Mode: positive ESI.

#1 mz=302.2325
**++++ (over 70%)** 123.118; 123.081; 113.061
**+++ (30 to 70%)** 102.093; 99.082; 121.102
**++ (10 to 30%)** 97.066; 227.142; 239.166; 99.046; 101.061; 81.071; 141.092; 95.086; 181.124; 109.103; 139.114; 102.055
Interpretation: Ion formula C16H32NO4+; adduct and structure open. Retention 3.1 min.

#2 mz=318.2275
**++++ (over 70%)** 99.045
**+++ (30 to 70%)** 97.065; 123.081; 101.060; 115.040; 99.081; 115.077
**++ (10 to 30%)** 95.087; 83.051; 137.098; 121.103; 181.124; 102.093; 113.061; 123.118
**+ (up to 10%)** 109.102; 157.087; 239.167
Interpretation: Ion formula C16H32NO5+; adduct and structure open. A better scan would help confirm this. Estimated probability 0.96. Retention 3.2 min.
Peak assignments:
- 97.065: C6H9O+
- 99.045: C5H7O2+
- 99.081: C6H11O+
- 101.060: C5H9O2+
- 109.102: C8H13+
- 115.040: C5H7O3+
- 123.081: C8H11O+

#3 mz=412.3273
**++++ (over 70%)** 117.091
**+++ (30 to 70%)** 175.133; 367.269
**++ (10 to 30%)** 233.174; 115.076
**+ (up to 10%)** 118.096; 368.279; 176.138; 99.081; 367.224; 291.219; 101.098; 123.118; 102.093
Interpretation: Ion formula probably C20H46NO7+. Estimated probability 0.59. Retention 3.3 min.
Possible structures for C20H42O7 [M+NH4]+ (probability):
- CCOCC(C)OCC(C)OCC(C)OCC(C)OCC(C)OCC(C)O, p=32%
- CCOC(C)COC(C)COC(C)COC(C)COC(C)COC(C)CO, p=15%
- other, p=53%
Peak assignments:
- 115.076: C6H11O2+
- 117.091: C6H13O2+
- 175.133: C9H19O3+
- 367.269: C18H39O7+

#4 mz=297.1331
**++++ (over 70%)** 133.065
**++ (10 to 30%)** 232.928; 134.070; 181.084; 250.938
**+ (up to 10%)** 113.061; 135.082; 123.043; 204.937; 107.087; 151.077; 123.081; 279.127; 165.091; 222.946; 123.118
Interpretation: C15H21O6+; most likely C15H20O6 as [M+H]+. No structure assigned. Estimated probability 0.84. Retention 3.2 min.
Peak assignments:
- 133.065: C9H9O+

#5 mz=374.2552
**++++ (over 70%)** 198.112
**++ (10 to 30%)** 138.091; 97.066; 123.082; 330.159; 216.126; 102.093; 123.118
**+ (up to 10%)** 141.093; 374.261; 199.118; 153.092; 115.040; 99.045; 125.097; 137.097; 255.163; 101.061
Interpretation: Ion formula probably C19H36NO6+. A better scan would help confirm this. Estimated probability 0.81. Retention 3.2 min.
Peak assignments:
- 97.066: C6H9O+
- 99.045: C5H7O2+
- 101.061: C5H9O2+
- 115.040: C5H7O3+
- 125.097: C8H13O+
- 137.097: C9H13O+
- 153.092: C9H13O2+
- 198.112: C10H16NO3+

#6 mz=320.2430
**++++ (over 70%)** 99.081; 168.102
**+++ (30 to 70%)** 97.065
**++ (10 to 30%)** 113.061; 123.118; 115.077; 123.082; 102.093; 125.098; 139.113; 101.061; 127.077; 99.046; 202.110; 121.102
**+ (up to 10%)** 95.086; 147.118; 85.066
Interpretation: Ion formula probably C16H34NO5+. A better scan would help confirm this. Estimated probability 0.79. Retention 3.1 min.
Peak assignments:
- 85.066: C5H9O+
- 95.086: C7H11+
- 97.065: C6H9O+
- 99.081: C6H11O+
- 121.102: C9H13+
- 147.118: C11H15+
- 168.102: C9H14NO2+

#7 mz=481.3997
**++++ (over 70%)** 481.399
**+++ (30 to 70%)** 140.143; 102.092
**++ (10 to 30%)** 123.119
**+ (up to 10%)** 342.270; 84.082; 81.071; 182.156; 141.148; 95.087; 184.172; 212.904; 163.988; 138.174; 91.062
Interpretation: C28H53N2O4+; most likely C28H52N2O4 as [M+H]+. No structure assigned. Estimated probability 0.80. Retention 3.2 min.
Possible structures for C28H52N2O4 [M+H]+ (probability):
- Bis(2,2,6,6-tetramethyl-4-piperidyl)sebacate, CC1(C)CC(OC(=O)CCCCCCCCC(=O)OC2CC(C)(C)NC(C)(C)C2)CC(C)(C)N1, p=21%
- CC1(C)CC(OC(=O)CCCCCCC(CC(=O)O)C2CC(C)(C)NC(C)(C)C2)CC(C)(C)N1, p=4%
- CCCCCCCC(C(=O)OC1CC(C)(C)NC(C)(C)C1)C(=O)OC1CC(C)(C)NC(C)(C)C1, p=4%
- bis(2,2,5,6-tetramethylpiperidin-4-yl) decanedioate, CC1NC(C)(C)CC(OC(=O)CCCCCCCCC(=O)OC2CC(C)(C)NC(C)C2C)C1C, p=4%
- CC1(C)CC(OC(=O)CCCCCCCCC2OOC23CC(C)(C)NC(C)(C)C3)CC(C)(C)N1, p=3%
- other, p=64%
Peak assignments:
- 81.071: C6H9+
- 84.082: C5H10N+
- 95.087: C7H11+
- 102.092: C5H12NO+
- 140.143: C9H18N+
- 481.399: C28H53N2O4+ precursor

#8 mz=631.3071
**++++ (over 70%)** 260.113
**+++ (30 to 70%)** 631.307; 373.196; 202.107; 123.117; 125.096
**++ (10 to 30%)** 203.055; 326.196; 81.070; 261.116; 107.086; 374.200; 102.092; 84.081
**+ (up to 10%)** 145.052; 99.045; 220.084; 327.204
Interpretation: Low-mass fragments fit 107.086 C8H11+, 102.092 C5H12NO+, 84.081 C5H10N+, 81.070 C6H9+. No confident formula. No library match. Retention 3.3 min.

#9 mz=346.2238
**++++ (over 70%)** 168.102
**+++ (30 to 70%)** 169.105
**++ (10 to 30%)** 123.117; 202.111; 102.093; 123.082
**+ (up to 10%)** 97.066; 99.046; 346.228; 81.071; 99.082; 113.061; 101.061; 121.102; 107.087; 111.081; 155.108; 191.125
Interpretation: Ion formula C17H32NO6+; adduct and structure open. A better scan would help confirm this. Estimated probability 0.93. Retention 3.2 min.
Peak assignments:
- 99.082: C6H11O+
- 113.061: C6H9O2+
- 168.102: C9H14NO2+

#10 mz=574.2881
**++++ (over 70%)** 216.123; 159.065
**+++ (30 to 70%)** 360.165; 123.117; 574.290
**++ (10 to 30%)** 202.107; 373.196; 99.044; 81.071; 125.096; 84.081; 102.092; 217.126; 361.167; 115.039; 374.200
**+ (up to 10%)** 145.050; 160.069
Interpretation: Ion formula probably C27H44NO12+. Estimated probability 0.78. Retention 3.2 min.
Peak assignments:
- 81.071: C6H9+
- 84.081: C5H10N+
- 99.044: C5H7O2+
- 102.092: C5H12NO+
- 115.039: C5H7O3+
- 125.096: C8H13O+
- 145.050: C6H9O4+
- 159.065: C7H11O4+
- 202.107: C9H16NO4+
- 216.123: C10H18NO4+
- 360.165: C16H26NO8+
- 574.290: C27H44NO12+ precursor

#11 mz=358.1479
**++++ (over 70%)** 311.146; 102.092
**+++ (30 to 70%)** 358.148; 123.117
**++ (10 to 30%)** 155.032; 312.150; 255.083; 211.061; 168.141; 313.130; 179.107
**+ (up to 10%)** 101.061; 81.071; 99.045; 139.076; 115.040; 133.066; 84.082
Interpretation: Low-mass fragments fit 102.092 C5H12NO+. No confident formula. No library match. Retention 3.2 min.

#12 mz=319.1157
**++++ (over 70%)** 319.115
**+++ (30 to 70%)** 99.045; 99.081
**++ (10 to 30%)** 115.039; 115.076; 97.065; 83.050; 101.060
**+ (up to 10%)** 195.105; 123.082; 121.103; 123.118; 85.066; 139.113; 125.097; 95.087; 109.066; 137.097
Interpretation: C15H20NaO6+; most likely C15H20O6 as [M+Na]+. No structure assigned. This ion alone may not settle the call. Estimated probability 0.81. Retention 3.2 min.
Peak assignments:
- 83.050: C5H7O+
- 85.066: C5H9O+
- 95.087: C7H11+
- 97.065: C6H9O+
- 99.045: C5H7O2+
- 99.081: C6H11O+
- 101.060: C5H9O2+
- 109.066: C7H9O+
- 115.039: C5H7O3+
- 115.076: C6H11O2+
- 125.097: C8H13O+
- 137.097: C9H13O+
- 139.113: C9H15O+
- 319.115: C15H20NaO6+ precursor

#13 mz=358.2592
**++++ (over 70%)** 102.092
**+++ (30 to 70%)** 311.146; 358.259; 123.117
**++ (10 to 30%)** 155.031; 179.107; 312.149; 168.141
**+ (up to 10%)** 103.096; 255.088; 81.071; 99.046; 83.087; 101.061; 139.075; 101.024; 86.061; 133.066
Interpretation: Ion formula probably C19H36NO5+. A better scan would help confirm this. Estimated probability 0.78. Retention 3.2 min.
Peak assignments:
- 81.071: C6H9+
- 83.087: C6H11+
- 101.024: C4H5O3+
- 133.066: C9H9O+
- 179.107: C11H15O2+
- 358.259: C19H36NO5+ precursor

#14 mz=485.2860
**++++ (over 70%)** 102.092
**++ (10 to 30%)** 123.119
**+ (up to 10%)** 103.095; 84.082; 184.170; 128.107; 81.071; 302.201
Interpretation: Low-mass fragments fit 102.092 C5H12NO+. Candidate ion formulas, none certain: C24H41N2O8+ (score 0.33, explains 68%). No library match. Retention 3.2 min.

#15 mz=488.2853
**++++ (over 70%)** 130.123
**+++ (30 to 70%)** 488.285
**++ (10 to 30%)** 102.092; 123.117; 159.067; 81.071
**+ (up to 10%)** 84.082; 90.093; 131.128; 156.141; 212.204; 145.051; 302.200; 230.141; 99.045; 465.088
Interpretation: Ion formula probably C24H42NO9+. This ion alone may not settle the call. Estimated probability 0.55. Retention 3.1 min.
Peak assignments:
- 102.092: C5H12NO+
- 130.123: C7H16NO+
- 488.285: C24H42NO9+ precursor

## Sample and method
Listed for the study as a whole: Homo sapiens, environmental samples
Mass spectrometer: Orbitrap (Q-Exactive)
Study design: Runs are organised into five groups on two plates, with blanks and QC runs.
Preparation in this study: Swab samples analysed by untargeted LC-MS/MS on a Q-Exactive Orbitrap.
Material: swab
